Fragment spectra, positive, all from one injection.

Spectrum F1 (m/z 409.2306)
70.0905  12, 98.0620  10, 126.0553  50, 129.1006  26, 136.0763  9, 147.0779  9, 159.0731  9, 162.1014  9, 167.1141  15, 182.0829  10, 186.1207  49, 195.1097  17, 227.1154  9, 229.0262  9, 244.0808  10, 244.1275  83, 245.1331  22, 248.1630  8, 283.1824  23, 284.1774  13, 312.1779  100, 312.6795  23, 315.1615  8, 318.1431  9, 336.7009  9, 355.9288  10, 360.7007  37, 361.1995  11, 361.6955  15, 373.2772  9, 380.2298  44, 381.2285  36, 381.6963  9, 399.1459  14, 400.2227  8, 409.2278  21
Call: Fragments with one fitting formula: 126.0553 C6H8NO2+. RT = 2.7 min

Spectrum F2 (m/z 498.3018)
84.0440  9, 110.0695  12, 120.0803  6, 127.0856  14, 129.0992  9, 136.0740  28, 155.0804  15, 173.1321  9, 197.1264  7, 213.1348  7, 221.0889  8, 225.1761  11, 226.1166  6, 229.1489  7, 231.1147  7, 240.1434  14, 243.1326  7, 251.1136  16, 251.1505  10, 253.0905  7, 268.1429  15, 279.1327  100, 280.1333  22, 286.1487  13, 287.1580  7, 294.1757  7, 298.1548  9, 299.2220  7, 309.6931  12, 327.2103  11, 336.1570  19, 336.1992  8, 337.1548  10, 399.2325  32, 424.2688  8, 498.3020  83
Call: Likely formula C22H39N7O6 ([M+H]+, ion C22H40N7O6+). A better scan would help confirm this. (p = 0.71). RT = 3.2 min.
Peak assignments: 84.0440 C4H6NO+; 110.0695 C5H8N3+; 120.0803 C8H10N+; 127.0856 C6H11N2O+; 136.0740 C8H10NO+; 155.0804 C7H11N2O2+; 173.1321 C13H17+; 197.1264 C10H17N2O2+; 226.1166 C10H16N3O3+; 253.0905 C10H13N4O4+; 268.1429 C16H18N3O+; 279.1327 C14H19N2O4+; 286.1487 C11H20N5O4+; 287.1580 C13H23N2O5+; 294.1757 C10H24N5O5+; 299.2220 C18H27N4+; 327.2103 C14H27N6O3+; 399.2325 C17H31N6O5+ (loss of C5H9NO); 498.3020 C22H40N7O6+ precursor

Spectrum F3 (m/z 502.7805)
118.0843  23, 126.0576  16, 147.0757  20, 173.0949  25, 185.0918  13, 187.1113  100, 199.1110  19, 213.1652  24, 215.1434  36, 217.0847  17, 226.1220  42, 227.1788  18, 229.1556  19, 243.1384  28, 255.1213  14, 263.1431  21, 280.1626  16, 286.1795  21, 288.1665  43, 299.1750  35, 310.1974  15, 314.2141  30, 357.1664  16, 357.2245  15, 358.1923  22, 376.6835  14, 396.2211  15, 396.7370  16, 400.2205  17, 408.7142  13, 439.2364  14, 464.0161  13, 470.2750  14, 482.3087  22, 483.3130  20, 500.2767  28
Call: Fragments with one fitting formula: 118.0843 C5H12NO2+. RT = 3.0 min

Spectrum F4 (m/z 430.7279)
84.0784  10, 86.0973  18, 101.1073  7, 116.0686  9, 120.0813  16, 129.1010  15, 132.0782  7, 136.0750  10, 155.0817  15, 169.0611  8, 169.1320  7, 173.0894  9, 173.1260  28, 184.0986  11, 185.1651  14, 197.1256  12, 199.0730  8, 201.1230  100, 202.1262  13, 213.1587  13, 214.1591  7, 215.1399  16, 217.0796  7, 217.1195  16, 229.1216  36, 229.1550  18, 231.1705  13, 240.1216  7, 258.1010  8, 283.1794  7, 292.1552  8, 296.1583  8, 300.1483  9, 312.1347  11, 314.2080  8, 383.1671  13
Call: Fragments with one fitting formula: 101.1073 C5H13N2+. RT = 3.1 min

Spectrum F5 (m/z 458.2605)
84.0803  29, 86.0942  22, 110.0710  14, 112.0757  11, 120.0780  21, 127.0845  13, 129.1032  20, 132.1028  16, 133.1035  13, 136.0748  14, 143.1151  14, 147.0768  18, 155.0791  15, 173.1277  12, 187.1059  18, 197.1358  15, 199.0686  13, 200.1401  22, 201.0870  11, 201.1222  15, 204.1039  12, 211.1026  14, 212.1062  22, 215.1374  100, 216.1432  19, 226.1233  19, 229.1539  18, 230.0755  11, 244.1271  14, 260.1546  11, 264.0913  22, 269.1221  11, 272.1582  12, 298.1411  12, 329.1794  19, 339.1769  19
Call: Fragments with one fitting formula: 112.0757 C6H10NO+, 84.0803 C5H10N+. RT = 3.1 min

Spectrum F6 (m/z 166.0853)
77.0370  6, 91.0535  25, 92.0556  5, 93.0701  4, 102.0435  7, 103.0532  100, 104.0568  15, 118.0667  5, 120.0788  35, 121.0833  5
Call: [M+H]+ of C9H11NO2; best candidate, uncertain: Phenylalanine, NC(Cc1ccccc1)C(=O)O. (p = 0.68). RT = 0.6 min.
Candidates for C9H11NO2 [M+H]+, with the chance of each: Phenylalanine, NC(Cc1ccccc1)C(=O)O (0.68); none of these (0.32)
Peak assignments: 77.0370 C6H5+ (loss of C3H7NO2); 91.0535 C7H7+ (loss of C2H5NO2); 103.0532 C8H7+ (loss of CH5NO2); 120.0788 C8H10N+ (loss of CH2O2)

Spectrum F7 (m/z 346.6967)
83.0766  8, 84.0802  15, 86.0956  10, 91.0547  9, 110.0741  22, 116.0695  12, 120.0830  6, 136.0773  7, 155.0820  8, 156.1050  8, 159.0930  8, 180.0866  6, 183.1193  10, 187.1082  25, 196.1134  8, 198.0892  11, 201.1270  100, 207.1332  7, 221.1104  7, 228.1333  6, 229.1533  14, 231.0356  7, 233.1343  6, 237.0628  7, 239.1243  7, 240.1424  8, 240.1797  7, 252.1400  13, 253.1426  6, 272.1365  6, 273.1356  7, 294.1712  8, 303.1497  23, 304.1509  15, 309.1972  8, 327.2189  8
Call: Fragments with one fitting formula: 116.0695 C5H10NO2+, 91.0547 C7H7+, 86.0956 C5H12N+, 84.0802 C5H10N+. RT = 3.0 min

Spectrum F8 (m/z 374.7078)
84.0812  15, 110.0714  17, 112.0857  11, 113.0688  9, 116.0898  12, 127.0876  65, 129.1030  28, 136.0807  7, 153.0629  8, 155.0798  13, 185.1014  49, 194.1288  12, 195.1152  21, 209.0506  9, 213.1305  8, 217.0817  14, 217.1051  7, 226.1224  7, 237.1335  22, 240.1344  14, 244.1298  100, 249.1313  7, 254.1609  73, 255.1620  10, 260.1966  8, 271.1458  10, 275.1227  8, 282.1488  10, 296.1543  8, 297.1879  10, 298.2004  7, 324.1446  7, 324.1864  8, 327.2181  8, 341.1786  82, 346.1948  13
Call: Fragments with one fitting formula: 112.0857 C5H10N3+, 84.0812 C5H10N+. RT = 2.8 min

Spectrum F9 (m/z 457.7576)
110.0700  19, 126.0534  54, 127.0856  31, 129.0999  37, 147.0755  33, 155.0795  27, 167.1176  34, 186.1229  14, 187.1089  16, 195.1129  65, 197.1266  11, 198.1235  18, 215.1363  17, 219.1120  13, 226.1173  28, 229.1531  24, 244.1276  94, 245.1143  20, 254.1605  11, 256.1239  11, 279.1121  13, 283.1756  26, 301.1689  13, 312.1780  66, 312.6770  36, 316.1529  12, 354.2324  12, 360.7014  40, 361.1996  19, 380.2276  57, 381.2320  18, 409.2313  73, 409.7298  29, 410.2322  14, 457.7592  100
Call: Fragments with one fitting formula: 167.1176 C9H15N2O+, 110.0700 C5H8N3+. RT = 2.8 min

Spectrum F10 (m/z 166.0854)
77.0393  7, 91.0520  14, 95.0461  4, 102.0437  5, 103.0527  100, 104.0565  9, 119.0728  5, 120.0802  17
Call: [M+H]+ of C9H11NO2; best candidate, uncertain: Phenylalanine, NC(Cc1ccccc1)C(=O)O. (p = 0.68). RT = 0.5 min.
Candidates for C9H11NO2 [M+H]+, with the chance of each: Phenylalanine, NC(Cc1ccccc1)C(=O)O (0.68); none of these (0.32)
Peak assignments: 77.0393 C6H5+ (loss of C3H7NO2); 103.0527 C8H7+ (loss of CH5NO2); 120.0802 C8H10N+ (loss of CH2O2)

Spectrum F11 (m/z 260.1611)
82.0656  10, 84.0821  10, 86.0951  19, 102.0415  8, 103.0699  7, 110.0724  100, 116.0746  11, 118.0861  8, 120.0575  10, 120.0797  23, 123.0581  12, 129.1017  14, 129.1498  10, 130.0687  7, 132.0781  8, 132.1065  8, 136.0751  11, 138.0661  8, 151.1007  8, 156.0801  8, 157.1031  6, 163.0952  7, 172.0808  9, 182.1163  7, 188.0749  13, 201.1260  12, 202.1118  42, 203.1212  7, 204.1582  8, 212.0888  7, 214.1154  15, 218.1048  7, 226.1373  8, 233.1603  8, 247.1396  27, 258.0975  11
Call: Fragments with one fitting formula: 120.0797 C8H10N+, 118.0861 C5H12NO2+, 86.0951 C5H12N+, 82.0656 C5H8N+. RT = 3.0 min

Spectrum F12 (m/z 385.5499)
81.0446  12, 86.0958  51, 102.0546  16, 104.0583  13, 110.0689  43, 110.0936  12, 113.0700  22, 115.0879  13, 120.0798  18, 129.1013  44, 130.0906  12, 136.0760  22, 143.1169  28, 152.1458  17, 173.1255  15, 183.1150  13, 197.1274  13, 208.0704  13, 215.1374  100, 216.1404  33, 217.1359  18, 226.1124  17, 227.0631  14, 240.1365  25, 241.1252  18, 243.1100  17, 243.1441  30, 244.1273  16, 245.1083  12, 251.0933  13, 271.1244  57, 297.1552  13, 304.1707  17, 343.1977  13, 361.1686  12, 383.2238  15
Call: Fragments with one fitting formula: 136.0760 C8H10NO+, 120.0798 C8H10N+, 113.0700 C5H9N2O+, 102.0546 C4H8NO2+, 86.0958 C5H12N+, 81.0446 C4H5N2+. RT = 3.2 min

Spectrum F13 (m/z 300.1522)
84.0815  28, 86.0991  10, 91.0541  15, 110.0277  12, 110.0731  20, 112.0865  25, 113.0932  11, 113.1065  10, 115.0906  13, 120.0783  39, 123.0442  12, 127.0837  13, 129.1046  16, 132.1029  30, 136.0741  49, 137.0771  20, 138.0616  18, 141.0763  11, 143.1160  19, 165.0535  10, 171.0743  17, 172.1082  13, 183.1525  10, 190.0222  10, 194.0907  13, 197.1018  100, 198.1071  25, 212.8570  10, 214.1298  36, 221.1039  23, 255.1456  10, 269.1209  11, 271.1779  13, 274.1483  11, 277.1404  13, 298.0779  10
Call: Fragments with one fitting formula: 113.1065 C6H13N2+, 91.0541 C7H7+. RT = 3.1 min

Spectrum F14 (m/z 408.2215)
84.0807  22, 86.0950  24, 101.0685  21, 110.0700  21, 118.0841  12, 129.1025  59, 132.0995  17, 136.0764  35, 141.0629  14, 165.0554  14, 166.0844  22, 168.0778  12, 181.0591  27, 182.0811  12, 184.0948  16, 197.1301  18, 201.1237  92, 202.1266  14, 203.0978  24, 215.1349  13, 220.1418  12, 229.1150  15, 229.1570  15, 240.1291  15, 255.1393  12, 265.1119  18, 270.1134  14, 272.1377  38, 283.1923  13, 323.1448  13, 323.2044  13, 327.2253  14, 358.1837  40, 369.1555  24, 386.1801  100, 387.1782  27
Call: Fragments with one fitting formula: 129.1025 C6H13N2O+, 110.0700 C5H8N3+, 86.0950 C5H12N+, 84.0807 C5H10N+. RT = 3.1 min

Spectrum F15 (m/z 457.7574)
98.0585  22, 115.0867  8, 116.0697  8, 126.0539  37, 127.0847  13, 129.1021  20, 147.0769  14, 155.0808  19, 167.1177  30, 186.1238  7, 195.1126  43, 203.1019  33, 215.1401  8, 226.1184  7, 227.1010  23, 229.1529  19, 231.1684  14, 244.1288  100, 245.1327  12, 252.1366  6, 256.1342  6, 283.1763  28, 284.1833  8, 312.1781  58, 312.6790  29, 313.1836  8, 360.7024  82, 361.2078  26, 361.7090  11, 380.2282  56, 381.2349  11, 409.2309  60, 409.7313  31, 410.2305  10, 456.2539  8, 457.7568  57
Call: Fragments with one fitting formula: 167.1177 C9H15N2O+, 129.1021 C6H13N2O+, 116.0697 C5H10NO2+, 115.0867 C5H11N2O+. RT = 0.7 min

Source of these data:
Species: Homo sapiens
Acquired on: maXis
Study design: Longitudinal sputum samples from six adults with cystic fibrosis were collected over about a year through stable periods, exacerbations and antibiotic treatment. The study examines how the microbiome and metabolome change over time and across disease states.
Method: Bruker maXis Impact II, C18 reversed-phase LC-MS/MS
Material: sputum
Clinical group: cystic fibrosis
Extract: ethyl acetate and methanol
Study: Longitudinal CF Sputum Samples
